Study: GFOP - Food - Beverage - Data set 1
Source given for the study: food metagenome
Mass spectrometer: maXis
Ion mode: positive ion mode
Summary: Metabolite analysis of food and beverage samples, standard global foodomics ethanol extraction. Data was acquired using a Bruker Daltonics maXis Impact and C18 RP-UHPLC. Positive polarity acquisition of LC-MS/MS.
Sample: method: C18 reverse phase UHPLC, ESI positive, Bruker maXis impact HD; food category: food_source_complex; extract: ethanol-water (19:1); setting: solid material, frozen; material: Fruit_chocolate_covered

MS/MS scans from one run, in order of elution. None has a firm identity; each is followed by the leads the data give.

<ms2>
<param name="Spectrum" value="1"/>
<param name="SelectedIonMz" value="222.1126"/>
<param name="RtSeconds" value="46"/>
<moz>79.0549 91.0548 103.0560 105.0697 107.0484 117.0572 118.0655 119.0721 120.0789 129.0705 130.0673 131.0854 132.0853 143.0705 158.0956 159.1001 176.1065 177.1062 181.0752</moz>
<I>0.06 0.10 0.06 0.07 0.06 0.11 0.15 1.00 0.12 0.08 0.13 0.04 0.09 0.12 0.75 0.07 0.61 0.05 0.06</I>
<assignment>"C6H7+ loss of C6H9NO3" "C7H7+ loss of C5H9NO3" "" "C8H9+ loss of C4H7NO3" "C7H7O+ loss of C5H9NO2" "C8H7N+•" "C8H8N+ loss of C4H8O3" "C8H9N+•" "" "C10H9+ loss of C2H7NO3" "" "C10H11+ loss of C2H5NO3" "" "C7H11O3+ loss of C5H5N" "C11H12N+ loss of CH2O2 + H2O" "" "C11H14NO+ loss of CH2O2" "" ""</assignment>
</ms2>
[M+H]+ of C12H15NO3; best candidate, uncertain: 2-(2-oxopropylamino)-3-phenylpropanoic acid, CC(=O)CNC(Cc1ccccc1)C(=O)O. Class: Carboxylic acids and derivatives. Estimated probability 0.63.
Structure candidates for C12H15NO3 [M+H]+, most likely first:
- 2-(2-oxopropylamino)-3-phenylpropanoic acid, CC(=O)CNC(Cc1ccccc1)C(=O)O (0.63)
- none of these (0.37)

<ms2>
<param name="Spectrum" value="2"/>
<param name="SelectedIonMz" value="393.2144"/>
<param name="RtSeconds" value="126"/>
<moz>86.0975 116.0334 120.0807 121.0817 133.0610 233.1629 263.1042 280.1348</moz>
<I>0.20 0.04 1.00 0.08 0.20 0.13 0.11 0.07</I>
<assignment>"" "C4H6NO3+" "C8H10N+" "" "C4H9N2O3+" "" "C16H13N3O+•" ""</assignment>
</ms2>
Tentatively Leu-Phe-Asn, CC(C)CC(N)C(=O)NC(Cc1ccccc1)C(=O)NC(CC(N)=O)C(=O)O or a related isomer (C19H28N4O5, [M+H]+). Class: Polypeptides. Estimated probability 0.52.
Structure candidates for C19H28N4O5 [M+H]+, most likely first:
- Leu-Phe-Asn, CC(C)CC(N)C(=O)NC(Cc1ccccc1)C(=O)NC(CC(N)=O)C(=O)O (0.08)
- Ile-Phe-Asn, CCC(C)C(N)C(=O)NC(Cc1ccccc1)C(=O)NC(CC(N)=O)C(=O)O (0.04)
- none of these (0.88)

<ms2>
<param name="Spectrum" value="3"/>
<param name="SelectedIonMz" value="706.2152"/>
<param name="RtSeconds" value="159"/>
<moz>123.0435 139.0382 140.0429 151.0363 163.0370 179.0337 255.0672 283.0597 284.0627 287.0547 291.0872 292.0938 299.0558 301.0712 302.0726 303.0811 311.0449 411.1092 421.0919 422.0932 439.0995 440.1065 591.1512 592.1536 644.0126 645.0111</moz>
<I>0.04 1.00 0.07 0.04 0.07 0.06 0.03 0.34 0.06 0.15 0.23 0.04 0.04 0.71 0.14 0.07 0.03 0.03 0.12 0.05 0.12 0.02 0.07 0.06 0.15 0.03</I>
<assignment>"C7H7O2+" "C7H7O3+" "" "" "" "C9H7O4+" "" "C16H11O5+" "" "C15H11O6+" "C15H15O6+" "" "C16H11O6+" "C16H13O6+" "" "" "" "" "C23H17O8+" "" "" "" "C31H27O12+ loss of C5H9NO2" "" "" ""</assignment>
</ms2>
Tentative composition C36H36NO14+. Estimated probability 0.51.

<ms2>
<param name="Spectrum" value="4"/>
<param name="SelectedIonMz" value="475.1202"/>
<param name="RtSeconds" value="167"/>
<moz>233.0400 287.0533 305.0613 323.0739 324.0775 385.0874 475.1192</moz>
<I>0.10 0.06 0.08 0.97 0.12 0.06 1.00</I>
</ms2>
Ranked ion formulas (unconfirmed): C19H27N2O8S2+ 0.10. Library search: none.

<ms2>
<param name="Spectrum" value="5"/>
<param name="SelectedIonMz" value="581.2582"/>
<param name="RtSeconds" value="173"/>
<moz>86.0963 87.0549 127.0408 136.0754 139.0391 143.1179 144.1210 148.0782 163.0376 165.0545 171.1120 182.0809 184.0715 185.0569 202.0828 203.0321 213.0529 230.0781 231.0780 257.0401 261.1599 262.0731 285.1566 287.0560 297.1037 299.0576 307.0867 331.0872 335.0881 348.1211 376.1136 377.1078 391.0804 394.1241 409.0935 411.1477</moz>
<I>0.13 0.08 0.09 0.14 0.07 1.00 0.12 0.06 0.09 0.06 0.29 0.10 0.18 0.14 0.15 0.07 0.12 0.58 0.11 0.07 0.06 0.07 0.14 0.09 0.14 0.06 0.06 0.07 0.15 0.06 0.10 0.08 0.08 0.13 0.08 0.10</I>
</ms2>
By mass alone: 143.1179 C7H15N2O+, 139.0391 C7H7O3+, 87.0549 C3H7N2O+, 86.0963 C5H12N+. No formula scored well. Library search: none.

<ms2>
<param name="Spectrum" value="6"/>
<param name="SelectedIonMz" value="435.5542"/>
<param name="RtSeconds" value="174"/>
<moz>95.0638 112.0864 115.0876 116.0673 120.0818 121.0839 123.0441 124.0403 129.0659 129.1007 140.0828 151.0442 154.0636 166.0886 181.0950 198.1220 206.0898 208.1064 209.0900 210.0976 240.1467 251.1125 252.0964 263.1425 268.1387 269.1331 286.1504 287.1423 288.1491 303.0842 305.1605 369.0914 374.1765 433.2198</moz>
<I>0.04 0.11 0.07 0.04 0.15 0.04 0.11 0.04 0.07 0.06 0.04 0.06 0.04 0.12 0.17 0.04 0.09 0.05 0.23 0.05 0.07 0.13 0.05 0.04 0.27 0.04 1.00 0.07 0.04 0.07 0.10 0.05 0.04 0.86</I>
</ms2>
By mass alone: 129.0659 C5H9N2O2+, 123.0441 C7H7O2+, 112.0864 C5H10N3+. No formula scored well. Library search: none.

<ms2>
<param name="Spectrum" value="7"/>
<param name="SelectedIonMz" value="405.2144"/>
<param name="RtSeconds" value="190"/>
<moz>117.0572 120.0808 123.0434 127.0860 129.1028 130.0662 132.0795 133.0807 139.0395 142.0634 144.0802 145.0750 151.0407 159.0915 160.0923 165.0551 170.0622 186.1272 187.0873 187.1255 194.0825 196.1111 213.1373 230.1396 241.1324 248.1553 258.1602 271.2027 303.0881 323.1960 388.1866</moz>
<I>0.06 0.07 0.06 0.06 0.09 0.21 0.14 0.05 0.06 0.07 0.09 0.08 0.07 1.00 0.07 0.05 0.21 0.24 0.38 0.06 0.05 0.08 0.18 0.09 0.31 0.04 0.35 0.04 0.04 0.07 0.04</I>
<assignment>"" "C8H10N+" "C7H7O2+" "C6H11N2O+" "C6H13N2O+" "" "" "" "C7H7O3+" "" "C10H10N+" "C9H9N2+" "" "C10H11N2+" "" "C9H9O3+" "" "C13H16N+" "C11H11N2O+" "" "" "C14H14N+" "" "C11H20NO4+ loss of C9H9N3O" "C15H17N2O+ loss of C5H12N2O4" "" "C15H20N3O+ loss of C5H9NO4" "" "" "C17H27N2O4+ loss of C3H2N2O" "C20H26N3O5+ loss of NH3"</assignment>
</ms2>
Tentatively CC(C)C(NC(=O)C(N)Cc1c[nH]c2ccccc12)C(=O)NC(C(=O)O)C(C)O or a related isomer (C20H28N4O5, [M+H]+). Estimated probability 0.62.
Structure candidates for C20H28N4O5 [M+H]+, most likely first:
- CC(C)C(NC(=O)C(N)Cc1c[nH]c2ccccc12)C(=O)NC(C(=O)O)C(C)O (0.62)
- none of these (0.38)

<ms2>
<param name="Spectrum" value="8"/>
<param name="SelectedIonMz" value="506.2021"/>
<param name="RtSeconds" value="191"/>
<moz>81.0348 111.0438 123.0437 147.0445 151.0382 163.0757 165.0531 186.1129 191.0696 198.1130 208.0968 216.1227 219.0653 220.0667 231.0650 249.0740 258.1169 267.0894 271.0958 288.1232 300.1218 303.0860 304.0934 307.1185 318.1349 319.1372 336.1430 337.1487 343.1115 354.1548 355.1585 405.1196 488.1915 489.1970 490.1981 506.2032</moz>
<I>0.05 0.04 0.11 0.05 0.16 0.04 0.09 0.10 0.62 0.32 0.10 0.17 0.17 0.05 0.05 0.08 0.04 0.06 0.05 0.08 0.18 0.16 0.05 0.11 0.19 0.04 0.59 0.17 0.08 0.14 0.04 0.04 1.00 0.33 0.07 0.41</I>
<assignment>"" "" "C7H7O2+" "C9H7O2+" "C8H7O3+" "" "" "C9H16NO3+" "C11H11O3+" "C10H16NO3+" "C11H14NO3+" "C10H18NO4+" "C12H11O4+" "" "C13H11O4+" "" "" "" "C16H15O4+" "C16H18NO4+" "C17H18NO4+" "C16H15O6+" "" "C16H19O6+ loss of C9H13NO4" "C17H20NO5+ loss of C8H12O5" "" "C17H22NO6+ loss of C8H10O4" "" "" "C17H24NO7+ loss of C8H8O3" "" "" "C25H30NO9+ loss of H2O" "" "" "precursor"</assignment>
</ms2>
Ion C25H32NO10+, likely [M+H]+ of C25H31NO10; structure open. Estimated probability 0.82.
